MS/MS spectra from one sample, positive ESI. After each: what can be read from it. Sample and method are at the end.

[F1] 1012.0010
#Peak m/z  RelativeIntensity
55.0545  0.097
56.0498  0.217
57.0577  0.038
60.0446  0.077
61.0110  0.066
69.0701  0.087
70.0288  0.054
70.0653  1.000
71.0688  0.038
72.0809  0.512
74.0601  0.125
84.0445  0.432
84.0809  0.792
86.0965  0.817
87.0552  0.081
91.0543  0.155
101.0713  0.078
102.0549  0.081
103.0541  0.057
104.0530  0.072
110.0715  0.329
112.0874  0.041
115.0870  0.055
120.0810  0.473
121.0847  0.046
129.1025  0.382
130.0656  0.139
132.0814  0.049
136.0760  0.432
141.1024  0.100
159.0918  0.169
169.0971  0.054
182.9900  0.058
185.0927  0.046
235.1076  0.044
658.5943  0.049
Small ions: 159.0918 C10H11N2+, 141.1024 C7H13N2O+, 136.0760 C8H10NO+, 130.0656 C9H8N+, 129.1025 C6H13N2O+, 120.0810 C8H10N+, 115.0870 C5H11N2O+, 110.0715 C5H8N3+, 103.0541 C8H7+, 102.0549 C4H8NO2+, 101.0713 C4H9N2O+, 91.0543 C7H7+, 87.0552 C3H7N2O+, 86.0965 C5H12N+, 84.0809 C5H10N+, 84.0445 C4H6NO+, 74.0601 C3H8NO+, 72.0809 C4H10N+, 70.0653 C4H8N+, 70.0288 C3H4NO+, 69.0701 C5H9+, 60.0446 C2H6NO+, 56.0498 C3H6N+, 55.0545 C4H7+. Possible markers: 159.0918 (tryptophan immonium), 136.0760 (tyrosine immonium), 120.0810 (phenylalanine immonium). No confident formula. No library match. Observed at 5.5 min.

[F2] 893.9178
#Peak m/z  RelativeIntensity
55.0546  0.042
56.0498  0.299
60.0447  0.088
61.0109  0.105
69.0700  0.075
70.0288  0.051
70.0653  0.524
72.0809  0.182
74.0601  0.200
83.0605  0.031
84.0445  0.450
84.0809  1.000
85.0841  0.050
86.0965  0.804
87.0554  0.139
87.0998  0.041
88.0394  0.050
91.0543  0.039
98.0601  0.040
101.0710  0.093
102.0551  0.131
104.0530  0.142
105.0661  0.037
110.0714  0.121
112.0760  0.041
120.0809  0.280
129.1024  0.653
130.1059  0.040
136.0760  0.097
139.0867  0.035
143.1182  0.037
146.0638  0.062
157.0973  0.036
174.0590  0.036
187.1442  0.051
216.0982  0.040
Small ions: 136.0760 C8H10NO+, 129.1024 C6H13N2O+, 120.0809 C8H10N+, 110.0714 C5H8N3+, 102.0551 C4H8NO2+, 101.0710 C4H9N2O+, 88.0394 C3H6NO2+, 87.0554 C3H7N2O+, 86.0965 C5H12N+, 84.0809 C5H10N+, 84.0445 C4H6NO+, 74.0601 C3H8NO+, 72.0809 C4H10N+, 70.0653 C4H8N+, 70.0288 C3H4NO+, 69.0700 C5H9+, 60.0447 C2H6NO+, 56.0498 C3H6N+. Possible markers: 120.0809 (phenylalanine immonium), 86.0965 (leucine or isoleucine immonium), 84.0809 (lysine or pipecolate immonium). No confident formula. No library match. Observed at 5.5 min.

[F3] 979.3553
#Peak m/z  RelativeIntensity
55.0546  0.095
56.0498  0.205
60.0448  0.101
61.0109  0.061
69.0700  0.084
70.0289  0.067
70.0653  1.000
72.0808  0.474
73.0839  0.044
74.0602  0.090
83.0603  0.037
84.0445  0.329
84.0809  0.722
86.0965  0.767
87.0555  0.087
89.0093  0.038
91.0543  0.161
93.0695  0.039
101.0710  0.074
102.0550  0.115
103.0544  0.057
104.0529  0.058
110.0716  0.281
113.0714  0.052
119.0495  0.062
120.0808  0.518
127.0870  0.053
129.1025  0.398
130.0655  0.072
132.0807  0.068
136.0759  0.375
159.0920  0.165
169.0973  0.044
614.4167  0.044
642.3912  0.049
Small ions: 159.0920 C10H11N2+, 136.0759 C8H10NO+, 132.0807 C9H10N+, 130.0655 C9H8N+, 129.1025 C6H13N2O+, 127.0870 C6H11N2O+, 120.0808 C8H10N+, 113.0714 C5H9N2O+, 103.0544 C8H7+, 102.0550 C4H8NO2+, 101.0710 C4H9N2O+, 91.0543 C7H7+, 87.0555 C3H7N2O+, 86.0965 C5H12N+, 84.0809 C5H10N+, 84.0445 C4H6NO+, 74.0602 C3H8NO+, 72.0808 C4H10N+, 70.0653 C4H8N+, 70.0289 C3H4NO+, 69.0700 C5H9+, 60.0448 C2H6NO+, 56.0498 C3H6N+, 55.0546 C4H7+. Possible markers: 159.0920 (tryptophan immonium), 136.0759 (tyrosine immonium), 120.0808 (phenylalanine immonium). No confident formula. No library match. Observed at 5.6 min.

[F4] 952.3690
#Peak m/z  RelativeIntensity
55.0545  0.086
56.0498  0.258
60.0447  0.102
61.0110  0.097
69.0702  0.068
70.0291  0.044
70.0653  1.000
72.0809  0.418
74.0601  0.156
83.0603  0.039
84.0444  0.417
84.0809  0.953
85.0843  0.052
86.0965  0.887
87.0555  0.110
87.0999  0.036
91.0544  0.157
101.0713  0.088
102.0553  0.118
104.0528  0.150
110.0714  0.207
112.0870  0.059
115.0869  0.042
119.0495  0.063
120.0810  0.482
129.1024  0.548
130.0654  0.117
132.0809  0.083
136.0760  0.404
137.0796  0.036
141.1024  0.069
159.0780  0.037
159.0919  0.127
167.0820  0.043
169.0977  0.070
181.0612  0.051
Small ions: 169.0977 C8H13N2O2+, 159.0919 C10H11N2+, 141.1024 C7H13N2O+, 136.0760 C8H10NO+, 132.0809 C9H10N+, 130.0654 C9H8N+, 129.1024 C6H13N2O+, 120.0810 C8H10N+, 112.0870 C5H10N3+, 110.0714 C5H8N3+, 102.0553 C4H8NO2+, 101.0713 C4H9N2O+, 91.0544 C7H7+, 87.0555 C3H7N2O+, 86.0965 C5H12N+, 84.0809 C5H10N+, 84.0444 C4H6NO+, 74.0601 C3H8NO+, 72.0809 C4H10N+, 70.0653 C4H8N+, 69.0702 C5H9+, 60.0447 C2H6NO+, 56.0498 C3H6N+, 55.0545 C4H7+. Possible markers: 136.0760 (tyrosine immonium), 120.0810 (phenylalanine immonium), 110.0714 (histidine immonium). No confident formula. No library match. Observed at 5.7 min.

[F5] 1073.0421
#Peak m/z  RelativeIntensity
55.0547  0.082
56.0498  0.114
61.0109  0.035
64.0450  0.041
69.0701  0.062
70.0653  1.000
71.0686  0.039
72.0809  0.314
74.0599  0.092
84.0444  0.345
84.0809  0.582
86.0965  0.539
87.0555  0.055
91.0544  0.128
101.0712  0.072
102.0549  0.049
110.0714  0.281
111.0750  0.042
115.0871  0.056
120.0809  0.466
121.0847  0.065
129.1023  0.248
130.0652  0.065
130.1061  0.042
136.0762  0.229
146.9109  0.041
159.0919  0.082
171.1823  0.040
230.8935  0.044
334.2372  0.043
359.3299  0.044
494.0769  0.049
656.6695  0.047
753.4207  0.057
Small ions: 159.0919 C10H11N2+, 136.0762 C8H10NO+, 130.0652 C9H8N+, 129.1023 C6H13N2O+, 120.0809 C8H10N+, 115.0871 C5H11N2O+, 110.0714 C5H8N3+, 101.0712 C4H9N2O+, 91.0544 C7H7+, 87.0555 C3H7N2O+, 86.0965 C5H12N+, 84.0809 C5H10N+, 84.0444 C4H6NO+, 74.0599 C3H8NO+, 72.0809 C4H10N+, 70.0653 C4H8N+, 69.0701 C5H9+, 56.0498 C3H6N+, 55.0547 C4H7+. Possible markers: 136.0762 (tyrosine immonium), 120.0809 (phenylalanine immonium), 110.0714 (histidine immonium). No confident formula. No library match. Observed at 5.5 min.

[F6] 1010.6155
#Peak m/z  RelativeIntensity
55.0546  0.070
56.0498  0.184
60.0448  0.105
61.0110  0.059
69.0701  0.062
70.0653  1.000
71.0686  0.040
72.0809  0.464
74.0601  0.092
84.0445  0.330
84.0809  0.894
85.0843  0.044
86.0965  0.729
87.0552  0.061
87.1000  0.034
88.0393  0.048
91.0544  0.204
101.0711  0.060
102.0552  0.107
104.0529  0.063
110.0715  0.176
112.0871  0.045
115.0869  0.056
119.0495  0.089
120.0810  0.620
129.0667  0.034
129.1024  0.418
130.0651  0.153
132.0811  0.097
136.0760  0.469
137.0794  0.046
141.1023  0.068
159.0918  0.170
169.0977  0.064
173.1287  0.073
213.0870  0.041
Small ions: 173.1287 C8H17N2O2+, 169.0977 C8H13N2O2+, 159.0918 C10H11N2+, 141.1023 C7H13N2O+, 136.0760 C8H10NO+, 132.0811 C9H10N+, 130.0651 C9H8N+, 129.1024 C6H13N2O+, 120.0810 C8H10N+, 115.0869 C5H11N2O+, 110.0715 C5H8N3+, 102.0552 C4H8NO2+, 101.0711 C4H9N2O+, 91.0544 C7H7+, 87.0552 C3H7N2O+, 86.0965 C5H12N+, 84.0809 C5H10N+, 84.0445 C4H6NO+, 74.0601 C3H8NO+, 72.0809 C4H10N+, 70.0653 C4H8N+, 69.0701 C5H9+, 60.0448 C2H6NO+, 56.0498 C3H6N+, 55.0546 C4H7+. Possible markers: 159.0918 (tryptophan immonium), 136.0760 (tyrosine immonium), 130.0651 (indole methylene). No confident formula. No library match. Observed at 5.6 min.

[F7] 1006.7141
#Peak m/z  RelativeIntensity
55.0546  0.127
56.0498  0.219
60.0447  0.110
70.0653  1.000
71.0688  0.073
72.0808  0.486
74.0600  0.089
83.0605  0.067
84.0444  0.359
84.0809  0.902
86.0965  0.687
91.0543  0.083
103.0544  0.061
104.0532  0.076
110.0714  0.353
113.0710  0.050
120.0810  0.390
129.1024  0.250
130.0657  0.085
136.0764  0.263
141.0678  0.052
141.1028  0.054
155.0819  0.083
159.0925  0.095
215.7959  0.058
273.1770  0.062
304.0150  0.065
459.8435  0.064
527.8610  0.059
Small ions: 159.0925 C10H11N2+, 155.0819 C7H11N2O2+, 141.1028 C7H13N2O+, 136.0764 C8H10NO+, 130.0657 C9H8N+, 129.1024 C6H13N2O+, 120.0810 C8H10N+, 110.0714 C5H8N3+, 103.0544 C8H7+, 91.0543 C7H7+, 86.0965 C5H12N+, 84.0809 C5H10N+, 84.0444 C4H6NO+, 83.0605 C4H7N2+, 74.0600 C3H8NO+, 72.0808 C4H10N+, 70.0653 C4H8N+, 60.0447 C2H6NO+, 56.0498 C3H6N+, 55.0546 C4H7+. Possible markers: 136.0764 (tyrosine immonium), 120.0810 (phenylalanine immonium), 110.0714 (histidine immonium). No confident formula. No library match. Observed at 5.5 min.

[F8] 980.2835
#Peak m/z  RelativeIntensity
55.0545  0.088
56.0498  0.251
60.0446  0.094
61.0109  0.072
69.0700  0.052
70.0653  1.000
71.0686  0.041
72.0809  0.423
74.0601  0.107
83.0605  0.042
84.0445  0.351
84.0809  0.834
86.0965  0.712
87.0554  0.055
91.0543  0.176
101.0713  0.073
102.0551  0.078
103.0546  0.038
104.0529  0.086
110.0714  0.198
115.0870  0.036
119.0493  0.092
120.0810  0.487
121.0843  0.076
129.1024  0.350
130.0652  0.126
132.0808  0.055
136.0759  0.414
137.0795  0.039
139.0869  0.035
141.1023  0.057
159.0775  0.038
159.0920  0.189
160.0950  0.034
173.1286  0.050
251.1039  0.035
Small ions: 173.1286 C8H17N2O2+, 159.0920 C10H11N2+, 141.1023 C7H13N2O+, 136.0759 C8H10NO+, 132.0808 C9H10N+, 130.0652 C9H8N+, 129.1024 C6H13N2O+, 120.0810 C8H10N+, 110.0714 C5H8N3+, 102.0551 C4H8NO2+, 101.0713 C4H9N2O+, 91.0543 C7H7+, 87.0554 C3H7N2O+, 86.0965 C5H12N+, 84.0809 C5H10N+, 84.0445 C4H6NO+, 74.0601 C3H8NO+, 72.0809 C4H10N+, 70.0653 C4H8N+, 69.0700 C5H9+, 60.0446 C2H6NO+, 56.0498 C3H6N+, 55.0545 C4H7+. Possible markers: 159.0920 (tryptophan immonium), 136.0759 (tyrosine immonium), 120.0810 (phenylalanine immonium). No confident formula. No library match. Observed at 5.6 min.

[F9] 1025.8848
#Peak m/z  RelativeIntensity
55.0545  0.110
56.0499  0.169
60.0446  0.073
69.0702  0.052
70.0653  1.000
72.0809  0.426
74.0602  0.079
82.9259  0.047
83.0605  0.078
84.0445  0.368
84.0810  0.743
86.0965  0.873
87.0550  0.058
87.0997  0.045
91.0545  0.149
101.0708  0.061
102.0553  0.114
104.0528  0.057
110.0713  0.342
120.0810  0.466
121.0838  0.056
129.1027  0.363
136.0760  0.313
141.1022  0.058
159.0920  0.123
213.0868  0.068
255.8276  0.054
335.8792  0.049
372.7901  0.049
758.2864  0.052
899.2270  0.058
Small ions: 159.0920 C10H11N2+, 136.0760 C8H10NO+, 129.1027 C6H13N2O+, 120.0810 C8H10N+, 110.0713 C5H8N3+, 102.0553 C4H8NO2+, 101.0708 C4H9N2O+, 91.0545 C7H7+, 87.0550 C3H7N2O+, 86.0965 C5H12N+, 84.0810 C5H10N+, 84.0445 C4H6NO+, 83.0605 C4H7N2+, 74.0602 C3H8NO+, 72.0809 C4H10N+, 70.0653 C4H8N+, 69.0702 C5H9+, 60.0446 C2H6NO+, 56.0499 C3H6N+, 55.0545 C4H7+. Possible markers: 136.0760 (tyrosine immonium), 120.0810 (phenylalanine immonium), 110.0713 (histidine immonium). No confident formula. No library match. Observed at 5.7 min.

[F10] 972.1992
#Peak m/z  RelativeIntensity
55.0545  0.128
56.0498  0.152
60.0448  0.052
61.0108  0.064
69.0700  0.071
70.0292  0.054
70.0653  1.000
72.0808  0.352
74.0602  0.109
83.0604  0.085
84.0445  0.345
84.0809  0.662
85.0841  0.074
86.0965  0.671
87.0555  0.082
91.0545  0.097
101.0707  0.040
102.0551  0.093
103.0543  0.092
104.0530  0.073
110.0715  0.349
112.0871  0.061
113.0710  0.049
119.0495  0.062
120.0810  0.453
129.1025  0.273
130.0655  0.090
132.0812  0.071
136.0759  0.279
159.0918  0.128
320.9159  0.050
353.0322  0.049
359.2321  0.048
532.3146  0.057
Small ions: 159.0918 C10H11N2+, 136.0759 C8H10NO+, 132.0812 C9H10N+, 130.0655 C9H8N+, 129.1025 C6H13N2O+, 120.0810 C8H10N+, 112.0871 C5H10N3+, 110.0715 C5H8N3+, 103.0543 C8H7+, 102.0551 C4H8NO2+, 91.0545 C7H7+, 87.0555 C3H7N2O+, 86.0965 C5H12N+, 84.0809 C5H10N+, 84.0445 C4H6NO+, 83.0604 C4H7N2+, 74.0602 C3H8NO+, 72.0808 C4H10N+, 70.0653 C4H8N+, 70.0292 C3H4NO+, 69.0700 C5H9+, 60.0448 C2H6NO+, 56.0498 C3H6N+, 55.0545 C4H7+. Possible markers: 136.0759 (tyrosine immonium), 120.0810 (phenylalanine immonium), 110.0715 (histidine immonium). No confident formula. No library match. Observed at 5.5 min.

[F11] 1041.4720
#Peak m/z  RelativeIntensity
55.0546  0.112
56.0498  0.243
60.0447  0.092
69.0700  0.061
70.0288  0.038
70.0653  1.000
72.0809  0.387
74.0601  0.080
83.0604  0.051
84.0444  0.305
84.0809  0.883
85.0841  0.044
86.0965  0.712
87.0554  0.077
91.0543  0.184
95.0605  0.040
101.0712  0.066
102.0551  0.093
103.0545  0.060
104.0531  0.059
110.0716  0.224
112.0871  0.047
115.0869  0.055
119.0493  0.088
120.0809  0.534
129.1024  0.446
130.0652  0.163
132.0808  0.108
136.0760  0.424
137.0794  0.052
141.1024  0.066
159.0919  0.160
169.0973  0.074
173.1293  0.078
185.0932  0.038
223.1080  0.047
Small ions: 169.0973 C8H13N2O2+, 159.0919 C10H11N2+, 141.1024 C7H13N2O+, 136.0760 C8H10NO+, 132.0808 C9H10N+, 130.0652 C9H8N+, 129.1024 C6H13N2O+, 120.0809 C8H10N+, 115.0869 C5H11N2O+, 110.0716 C5H8N3+, 103.0545 C8H7+, 102.0551 C4H8NO2+, 101.0712 C4H9N2O+, 91.0543 C7H7+, 87.0554 C3H7N2O+, 86.0965 C5H12N+, 84.0809 C5H10N+, 84.0444 C4H6NO+, 83.0604 C4H7N2+, 74.0601 C3H8NO+, 72.0809 C4H10N+, 70.0653 C4H8N+, 69.0700 C5H9+, 60.0447 C2H6NO+, 56.0498 C3H6N+, 55.0546 C4H7+. Possible markers: 159.0919 (tryptophan immonium), 136.0760 (tyrosine immonium), 130.0652 (indole methylene). No confident formula. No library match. Observed at 5.6 min.

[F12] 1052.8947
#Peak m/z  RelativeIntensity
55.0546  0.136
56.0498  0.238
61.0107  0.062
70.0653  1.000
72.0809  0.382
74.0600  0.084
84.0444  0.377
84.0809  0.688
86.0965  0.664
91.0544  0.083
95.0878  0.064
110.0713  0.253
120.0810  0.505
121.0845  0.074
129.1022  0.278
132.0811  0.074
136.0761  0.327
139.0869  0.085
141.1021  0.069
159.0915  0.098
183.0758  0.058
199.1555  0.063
Small ions: 159.0915 C10H11N2+, 139.0869 C7H11N2O+, 136.0761 C8H10NO+, 132.0811 C9H10N+, 120.0810 C8H10N+, 110.0713 C5H8N3+, 91.0544 C7H7+, 86.0965 C5H12N+, 84.0809 C5H10N+, 84.0444 C4H6NO+, 74.0600 C3H8NO+, 72.0809 C4H10N+, 70.0653 C4H8N+, 56.0498 C3H6N+, 55.0546 C4H7+. Possible markers: 136.0761 (tyrosine immonium), 120.0810 (phenylalanine immonium), 110.0713 (histidine immonium). No confident formula. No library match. Observed at 5.6 min.

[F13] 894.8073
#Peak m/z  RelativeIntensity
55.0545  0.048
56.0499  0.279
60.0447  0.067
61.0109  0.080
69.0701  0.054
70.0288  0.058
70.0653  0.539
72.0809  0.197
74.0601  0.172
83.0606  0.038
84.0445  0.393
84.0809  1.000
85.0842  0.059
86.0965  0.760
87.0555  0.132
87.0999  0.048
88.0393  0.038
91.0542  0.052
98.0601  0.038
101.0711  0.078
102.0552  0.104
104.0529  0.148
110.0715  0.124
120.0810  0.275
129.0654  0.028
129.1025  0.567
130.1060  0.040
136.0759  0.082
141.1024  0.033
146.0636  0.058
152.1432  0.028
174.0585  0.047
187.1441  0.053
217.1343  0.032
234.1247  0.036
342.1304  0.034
Small ions: 136.0759 C8H10NO+, 129.1025 C6H13N2O+, 120.0810 C8H10N+, 110.0715 C5H8N3+, 102.0552 C4H8NO2+, 101.0711 C4H9N2O+, 91.0542 C7H7+, 87.0555 C3H7N2O+, 86.0965 C5H12N+, 84.0809 C5H10N+, 84.0445 C4H6NO+, 74.0601 C3H8NO+, 72.0809 C4H10N+, 70.0653 C4H8N+, 70.0288 C3H4NO+, 69.0701 C5H9+, 60.0447 C2H6NO+, 56.0499 C3H6N+. Possible markers: 120.0810 (phenylalanine immonium), 86.0965 (leucine or isoleucine immonium), 84.0809 (lysine or pipecolate immonium). No confident formula. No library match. Observed at 5.6 min.

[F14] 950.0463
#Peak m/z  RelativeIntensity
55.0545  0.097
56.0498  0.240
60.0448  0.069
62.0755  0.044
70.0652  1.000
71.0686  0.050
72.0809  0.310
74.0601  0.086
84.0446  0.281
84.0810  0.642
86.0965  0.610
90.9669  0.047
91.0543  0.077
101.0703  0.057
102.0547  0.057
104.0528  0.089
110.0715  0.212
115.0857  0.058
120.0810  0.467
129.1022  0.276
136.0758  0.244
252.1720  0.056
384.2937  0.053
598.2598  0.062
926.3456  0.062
Small ions: 136.0758 C8H10NO+, 120.0810 C8H10N+, 110.0715 C5H8N3+, 102.0547 C4H8NO2+, 91.0543 C7H7+, 86.0965 C5H12N+, 84.0810 C5H10N+, 84.0446 C4H6NO+, 74.0601 C3H8NO+, 72.0809 C4H10N+, 70.0652 C4H8N+, 60.0448 C2H6NO+, 56.0498 C3H6N+, 55.0545 C4H7+. Possible markers: 136.0758 (tyrosine immonium), 120.0810 (phenylalanine immonium), 110.0715 (histidine immonium). No confident formula. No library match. Observed at 5.5 min.

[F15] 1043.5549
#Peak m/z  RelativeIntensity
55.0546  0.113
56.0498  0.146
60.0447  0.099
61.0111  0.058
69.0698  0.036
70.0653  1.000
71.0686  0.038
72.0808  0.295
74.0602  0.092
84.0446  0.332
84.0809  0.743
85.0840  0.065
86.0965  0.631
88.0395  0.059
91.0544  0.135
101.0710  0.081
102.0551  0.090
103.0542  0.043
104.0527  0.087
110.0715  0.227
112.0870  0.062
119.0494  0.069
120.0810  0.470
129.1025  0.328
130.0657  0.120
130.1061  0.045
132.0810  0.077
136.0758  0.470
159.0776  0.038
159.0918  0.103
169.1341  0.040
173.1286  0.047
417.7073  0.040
Small ions: 159.0918 C10H11N2+, 136.0758 C8H10NO+, 132.0810 C9H10N+, 130.0657 C9H8N+, 129.1025 C6H13N2O+, 120.0810 C8H10N+, 112.0870 C5H10N3+, 110.0715 C5H8N3+, 102.0551 C4H8NO2+, 101.0710 C4H9N2O+, 91.0544 C7H7+, 88.0395 C3H6NO2+, 86.0965 C5H12N+, 84.0809 C5H10N+, 84.0446 C4H6NO+, 74.0602 C3H8NO+, 72.0808 C4H10N+, 70.0653 C4H8N+, 60.0447 C2H6NO+, 56.0498 C3H6N+, 55.0546 C4H7+. Possible markers: 136.0758 (tyrosine immonium), 120.0810 (phenylalanine immonium), 110.0715 (histidine immonium). No confident formula. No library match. Observed at 5.6 min.

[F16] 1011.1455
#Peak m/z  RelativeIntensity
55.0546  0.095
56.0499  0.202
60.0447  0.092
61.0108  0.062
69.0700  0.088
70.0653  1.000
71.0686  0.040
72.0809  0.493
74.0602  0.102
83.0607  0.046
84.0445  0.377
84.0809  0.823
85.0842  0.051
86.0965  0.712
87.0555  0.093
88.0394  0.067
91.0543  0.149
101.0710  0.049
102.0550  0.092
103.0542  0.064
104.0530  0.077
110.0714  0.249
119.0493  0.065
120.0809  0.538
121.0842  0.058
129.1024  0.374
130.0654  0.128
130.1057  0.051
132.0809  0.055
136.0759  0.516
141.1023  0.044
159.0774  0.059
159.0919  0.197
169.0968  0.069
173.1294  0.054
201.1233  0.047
Small ions: 159.0919 C10H11N2+, 136.0759 C8H10NO+, 132.0809 C9H10N+, 130.0654 C9H8N+, 129.1024 C6H13N2O+, 120.0809 C8H10N+, 110.0714 C5H8N3+, 103.0542 C8H7+, 102.0550 C4H8NO2+, 91.0543 C7H7+, 88.0394 C3H6NO2+, 87.0555 C3H7N2O+, 86.0965 C5H12N+, 84.0809 C5H10N+, 84.0445 C4H6NO+, 74.0602 C3H8NO+, 72.0809 C4H10N+, 70.0653 C4H8N+, 69.0700 C5H9+, 60.0447 C2H6NO+, 56.0499 C3H6N+, 55.0546 C4H7+. Possible markers: 159.0919 (tryptophan immonium), 136.0759 (tyrosine immonium), 120.0809 (phenylalanine immonium). No confident formula. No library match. Observed at 5.5 min.

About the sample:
Organism or sample type: Mus musculus
Instrument: Q Exactive
Material: feces
Strain: C57BL/6J
Method: Q Exactive
Title: Hyperglycemic Gut Antibiotic Resilience
